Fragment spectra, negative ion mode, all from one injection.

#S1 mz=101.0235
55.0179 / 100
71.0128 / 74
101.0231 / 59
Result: Composition C4H5O3-; not identified further. This scan alone may not settle the call. (p = 0.90) The spectrum may be mixed. tR 2.6 min. Energy setting: 57.
Assigned peaks: 101.0231 C4H5O3- (precursor); 71.0128 C3H3O2- loss of CH2O; 55.0179 C3H3O- loss of CH2O2

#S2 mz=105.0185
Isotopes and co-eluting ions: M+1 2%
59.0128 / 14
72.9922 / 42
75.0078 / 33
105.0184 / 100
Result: Tentative composition C3H5O4-. (p = 0.85). tR 2.6 min. Energy setting: 57.
Assigned peaks: 105.0184 C3H5O4- (precursor); 75.0078 C2H3O3- loss of CH2O; 72.9922 C2HO3- loss of CH4O; 59.0128 C2H3O2- loss of CH2O2

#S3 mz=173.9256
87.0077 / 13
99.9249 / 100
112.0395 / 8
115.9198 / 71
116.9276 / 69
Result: Likely metal adduct ion. (p = 0.86). tR 2.5 min. Energy setting: 57.

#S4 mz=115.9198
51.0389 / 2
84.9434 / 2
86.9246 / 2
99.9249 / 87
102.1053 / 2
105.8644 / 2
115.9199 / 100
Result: Likely inorganic or metal-containing ion. (p = 0.65). tR 2.5 min. Energy setting: 57.

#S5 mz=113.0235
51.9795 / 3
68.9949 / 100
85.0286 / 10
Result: Composition C5H5O3-; not identified further. This scan alone may not settle the call. Some main peaks are unassigned, so the spectrum may be mixed. The spectrum may be mixed. tR 2.6 min. Energy setting: 57.

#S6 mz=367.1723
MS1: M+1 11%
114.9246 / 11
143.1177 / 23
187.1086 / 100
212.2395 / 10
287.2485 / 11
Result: Mass differences fit C6H12O6 to 187.1086. Ranked ion formulas (unconfirmed): C14H27N2O9-, score 0.16. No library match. tR 2.6 min. Energy setting: 57.

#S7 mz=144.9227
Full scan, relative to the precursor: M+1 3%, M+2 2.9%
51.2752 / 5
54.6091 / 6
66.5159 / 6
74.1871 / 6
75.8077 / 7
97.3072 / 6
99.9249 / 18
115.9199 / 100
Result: Likely inorganic or metal-containing ion. (p = 0.80). tR 2.5 min. Energy setting: 57.

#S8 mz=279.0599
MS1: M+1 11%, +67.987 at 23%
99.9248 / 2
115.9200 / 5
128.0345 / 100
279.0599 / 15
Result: Tentatively PyroGlu-Glu, O=C(O)CCC(NC(=O)C1CCC(=O)N1)C(=O)O or a related isomer (C10H14N2O6, [M+Na-2H]-). Another ion of the same compound would help confirm this. (p = 0.65). tR 2.6 min. Energy setting: 57.
Assigned peaks: 279.0599 C10H12N2NaO6- (precursor); 128.0345 C5H6NO3-

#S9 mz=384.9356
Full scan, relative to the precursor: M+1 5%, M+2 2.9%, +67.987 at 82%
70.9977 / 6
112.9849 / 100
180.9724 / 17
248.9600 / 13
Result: Probably not a sample metabolite as such: salt cluster ion, C6O6F9Na2-. (p = 0.96). tR 2.5 min. Energy setting: 57.

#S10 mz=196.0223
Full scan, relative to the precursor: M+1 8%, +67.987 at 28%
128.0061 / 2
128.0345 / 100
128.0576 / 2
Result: Ion C6H7NNaO5-, likely [M-H+HCOONa]- of C5H7NO3; structure open. Another ion of the same compound would help confirm this. (p = 0.77). tR 2.5 min. Energy setting: 57.
Assigned peaks: 128.0345 C5H6NO3- loss of CHNaO2

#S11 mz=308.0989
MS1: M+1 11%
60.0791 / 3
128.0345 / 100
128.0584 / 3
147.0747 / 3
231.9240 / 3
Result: Tentative composition C11H18NO9-. (p = 0.67). tR 2.6 min. Energy setting: 57.
Possible structures for C11H19NO9 [M-H]- (probability): NC(CCC(=O)OC1OC(CO)C(O)C(O)C1O)C(=O)O (0.40); none of these (0.60)
Assigned peaks: 128.0345 C5H6NO3-

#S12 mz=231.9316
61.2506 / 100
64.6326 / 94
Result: Likely inorganic or metal-containing ion. This scan alone may not settle the call. (p = 0.78) The spectrum may be mixed. tR 2.5 min. Energy setting: 57.

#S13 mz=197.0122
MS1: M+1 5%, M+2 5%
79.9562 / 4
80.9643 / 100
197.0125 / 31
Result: Likely inorganic or metal-containing ion. (p = 0.80). tR 2.5 min. Energy setting: 57.

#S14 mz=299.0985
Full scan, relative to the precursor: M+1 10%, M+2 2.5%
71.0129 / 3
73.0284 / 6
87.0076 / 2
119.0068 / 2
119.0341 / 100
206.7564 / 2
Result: Tentative composition C10H19O10-. Another ion of the same compound would help confirm this. (p = 0.73). tR 2.5 min. Energy setting: 57.
Assigned peaks: 119.0341 C4H7O4-; 73.0284 C3H5O2-

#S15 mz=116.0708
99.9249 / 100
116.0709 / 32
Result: Tentative composition C5H10NO2-. The spectrum may be mixed. tR 2.5 min. Energy setting: 57.

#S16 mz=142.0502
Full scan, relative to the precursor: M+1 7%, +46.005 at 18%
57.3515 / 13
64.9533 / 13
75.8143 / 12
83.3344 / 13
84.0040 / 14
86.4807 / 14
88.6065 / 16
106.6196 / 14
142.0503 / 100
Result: Tentative composition C6H8NO3-. Another ion of the same compound would help confirm this. Some main peaks are unassigned, so the spectrum may be mixed. tR 2.5 min. Energy setting: 57.

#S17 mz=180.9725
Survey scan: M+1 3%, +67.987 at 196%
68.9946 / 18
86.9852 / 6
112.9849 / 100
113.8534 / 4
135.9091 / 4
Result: [M-H+HCOONa]- of C2HF3O2, probably Trifluoroacetic acid, O=C(O)C(F)(F)F. Another ion of the same compound would help confirm this. (p = 0.77). tR 2.5 min. Energy setting: 57.
Assigned peaks: 112.9849 C2F3O2- loss of CHNaO2; 86.9852 CHFNaO2- loss of C2F2O2; 68.9946 CF3-

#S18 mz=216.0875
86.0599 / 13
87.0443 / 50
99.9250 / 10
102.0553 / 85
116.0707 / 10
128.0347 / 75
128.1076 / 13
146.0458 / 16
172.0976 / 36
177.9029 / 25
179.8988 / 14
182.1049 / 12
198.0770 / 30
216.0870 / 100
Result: [M-H]- of C9H15NO5, probably 2-(butanoylamino)pentanedioic acid, CCCC(=O)NC(CCC(=O)O)C(=O)O. (p = 0.71) The spectrum may be mixed. tR 2.5 min. Energy setting: 57.
Possible structures for C9H15NO5 [M-H]- (probability): 2-(butanoylamino)pentanedioic acid, CCCC(=O)NC(CCC(=O)O)C(=O)O (0.71); 2-(2-methylpropanoylamino)pentanedioic acid, CC(C)C(=O)NC(CCC(=O)O)C(=O)O (in silico) (0.05); none of these (0.24)
Assigned peaks: 216.0870 C9H14NO5- (precursor); 198.0770 C9H12NO4- loss of H2O; 172.0976 C8H14NO3- loss of CO2; 146.0458 C5H8NO4- loss of C4H6O; 128.1076 C7H14NO- loss of C2O4; 128.0347 C5H6NO3- loss of C4H8O2; 116.0707 C5H10NO2-; 102.0553 C4H8NO2-; 87.0443 C4H7O2-; 86.0599 C4H8NO-

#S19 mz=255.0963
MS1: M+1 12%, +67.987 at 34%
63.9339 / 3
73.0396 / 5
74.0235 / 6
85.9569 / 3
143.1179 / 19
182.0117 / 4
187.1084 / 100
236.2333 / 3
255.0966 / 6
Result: Ion C9H16N2NaO5-, likely [M-H+HCOONa]- of C8H16N2O3; structure open. Likely class: Carboxylic acids and derivatives. Another ion of the same compound would help confirm this. (p = 0.85). tR 2.5 min. Energy setting: 57.
Assigned peaks: 255.0966 C9H16N2NaO5- (precursor); 187.1084 C8H15N2O3- loss of CHNaO2; 143.1179 C7H15N2O-; 74.0235 C2H4NO2-; 73.0396 C2H5N2O-

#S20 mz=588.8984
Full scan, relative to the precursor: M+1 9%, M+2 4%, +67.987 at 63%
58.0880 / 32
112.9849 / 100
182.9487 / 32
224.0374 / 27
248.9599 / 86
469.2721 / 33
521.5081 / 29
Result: Likely inorganic or metal-containing ion. (p = 0.65). tR 2.5 min. Energy setting: 57.

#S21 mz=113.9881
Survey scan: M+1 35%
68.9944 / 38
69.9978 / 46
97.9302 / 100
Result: Tentative composition C2F3O2-. The selected precursor is its M+1 isotope peak. tR 2.5 min. Energy setting: 57.

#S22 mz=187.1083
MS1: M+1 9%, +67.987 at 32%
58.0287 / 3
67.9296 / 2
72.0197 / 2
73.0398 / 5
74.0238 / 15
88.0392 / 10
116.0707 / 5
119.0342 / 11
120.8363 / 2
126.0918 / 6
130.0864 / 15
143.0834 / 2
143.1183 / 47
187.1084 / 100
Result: Composition C8H15N2O3-; not identified further. Likely class: Carboxylic acids and derivatives. This scan alone may not settle the call. (p = 0.90). tR 2.5 min. Energy setting: 57.
Assigned peaks: 187.1084 C8H15N2O3- (precursor); 143.1183 C7H15N2O- loss of CO2; 130.0864 C6H12NO2- loss of C2H3NO; 126.0918 C7H12NO- loss of CH3NO2; 116.0707 C5H10NO2- loss of C3H5NO; 88.0392 C3H6NO2- loss of C5H9NO; 74.0238 C2H4NO2-; 73.0398 C2H5N2O-; 58.0287 C2H4NO-

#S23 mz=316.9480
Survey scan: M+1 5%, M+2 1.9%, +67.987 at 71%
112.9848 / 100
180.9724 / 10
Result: Probably not a sample metabolite as such: salt cluster ion, C5H5O10Na4-. (p = 0.91). tR 2.5 min. Energy setting: 57.

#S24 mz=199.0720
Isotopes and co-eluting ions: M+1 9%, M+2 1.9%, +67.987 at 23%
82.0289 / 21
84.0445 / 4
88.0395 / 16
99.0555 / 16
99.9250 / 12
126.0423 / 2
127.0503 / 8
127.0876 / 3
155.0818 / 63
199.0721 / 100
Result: Likely 2-[[(2S)-5-oxopyrrolidine-2-carbonyl]amino]propanoic acid, CC(NC(=O)C1CCC(=O)N1)C(=O)O or a close isomer (C8H12N2O4, [M-H]-). (p = 0.73). tR 2.5 min. Energy setting: 57.
Possible structures for C8H12N2O4 [M-H]- (probability): 2-[[(2S)-5-oxopyrrolidine-2-carbonyl]amino]propanoic acid, CC(NC(=O)C1CCC(=O)N1)C(=O)O (0.73); CC(NC1=NC(C(=O)O)CC1)C(=O)O (0.03); none of these (0.24)
Assigned peaks: 199.0721 C8H11N2O4- (precursor); 155.0818 C7H11N2O2- loss of CO2; 127.0876 C6H11N2O- loss of C2O3; 127.0503 C5H7N2O2- loss of C3H4O2; 99.0555 C4H7N2O-; 88.0395 C3H6NO2-; 84.0445 C4H6NO-; 82.0289 C4H4NO-

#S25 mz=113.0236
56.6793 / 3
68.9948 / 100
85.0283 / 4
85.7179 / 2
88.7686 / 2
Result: Ion C5H5O3-, likely [M-H]- of C5H6O3; structure open. Some main peaks are unassigned, so the spectrum may be mixed. The spectrum may be mixed. tR 2.5 min. Energy setting: 57.

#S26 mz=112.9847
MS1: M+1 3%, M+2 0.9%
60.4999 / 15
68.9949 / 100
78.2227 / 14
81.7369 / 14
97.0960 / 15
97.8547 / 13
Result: Tentatively Trifluoroacetic acid, O=C(O)C(F)(F)F (C2HF3O2, [M-H]-). Likely class: Carboxylic acids and derivatives. (p = 0.68). tR 2.5 min. Energy setting: 57.
Possible structures for C2HF3O2 [M-H]- (probability): Trifluoroacetic acid, O=C(O)C(F)(F)F (0.68); none of these (0.32)
Assigned peaks: 68.9949 CF3- loss of CO2

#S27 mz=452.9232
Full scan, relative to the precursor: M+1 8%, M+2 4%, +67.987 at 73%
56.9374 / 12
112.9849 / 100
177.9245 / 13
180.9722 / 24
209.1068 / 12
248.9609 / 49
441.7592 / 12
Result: Likely inorganic or metal-containing ion. (p = 0.80). tR 2.5 min. Energy setting: 57.

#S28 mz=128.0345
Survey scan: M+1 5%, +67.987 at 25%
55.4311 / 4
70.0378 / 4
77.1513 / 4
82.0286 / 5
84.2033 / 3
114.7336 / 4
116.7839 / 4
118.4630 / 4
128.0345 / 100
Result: Composition C5H6NO3-; not identified further. This scan alone may not settle the call. tR 2.5 min. Energy setting: 57.

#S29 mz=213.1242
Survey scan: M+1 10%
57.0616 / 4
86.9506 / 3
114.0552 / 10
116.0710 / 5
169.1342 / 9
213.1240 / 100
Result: Ion C10H17N2O3-, likely [M-H]- of C10H18N2O3; structure open. (p = 0.89). tR 2.5 min. Energy setting: 57.
Possible structures for C10H18N2O3 [M-H]- (probability): H-Pro-Val-OH, CC(C)C(NC(=O)C1CCCN1)C(=O)O (0.28); Valylproline, CC(C)C(N)C(=O)N1CCCC1C(=O)O (0.10); Dethiobiotin, CC1NC(=O)NC1CCCCCC(=O)O (0.08); none of these (0.54)
Assigned peaks: 213.1240 C10H17N2O3- (precursor); 169.1342 C9H17N2O- loss of CO2; 116.0710 C5H10NO2- loss of C5H7NO; 114.0552 C5H8NO2- loss of C5H9NO

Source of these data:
Instrument: Thermo Q Exactive HF hybrid Orbitrap
Study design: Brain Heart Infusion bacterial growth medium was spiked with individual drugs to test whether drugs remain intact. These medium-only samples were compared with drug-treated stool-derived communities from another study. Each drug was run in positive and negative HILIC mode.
Run type: pooled QC
Run details: sample source: bacterial growth media; factor: Pool; chromatography: HILIC; ACQUITY UPLC BEH Amide (150 x 2.1mm,1.7um); material: Media
Title: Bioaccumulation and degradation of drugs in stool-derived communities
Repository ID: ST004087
